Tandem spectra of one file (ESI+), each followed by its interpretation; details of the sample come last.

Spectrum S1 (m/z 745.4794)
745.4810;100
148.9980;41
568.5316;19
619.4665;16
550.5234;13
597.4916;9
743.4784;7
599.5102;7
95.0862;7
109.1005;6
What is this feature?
Low-mass fragments fit 109.1005 C8H13+. Formula: undetermined. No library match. Observed at 11.7 min.

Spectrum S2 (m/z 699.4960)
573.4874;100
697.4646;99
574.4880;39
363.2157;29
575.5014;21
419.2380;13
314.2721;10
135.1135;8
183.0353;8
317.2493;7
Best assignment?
Fragments: 573.4874 C37H65O4+, 363.2157 C21H31O5+. Ion formula probably C39H72O8P+. Observed at 11.7 min.

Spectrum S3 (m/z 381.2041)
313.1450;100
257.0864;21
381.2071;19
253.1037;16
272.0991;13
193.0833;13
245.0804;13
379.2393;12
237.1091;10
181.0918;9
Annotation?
Ion formula probably C22H30NaO4+. A better scan would help confirm this. Observed at 11.7 min.

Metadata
Organism or sample type: Citrus sinensis
MS platform: maXis 4G
Preparation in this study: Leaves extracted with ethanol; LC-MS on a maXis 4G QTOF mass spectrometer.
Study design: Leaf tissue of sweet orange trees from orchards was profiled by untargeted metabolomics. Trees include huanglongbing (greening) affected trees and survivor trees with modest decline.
Method: maXis 4G LC-MS
Material: leaf
Extract: ethanol
Study: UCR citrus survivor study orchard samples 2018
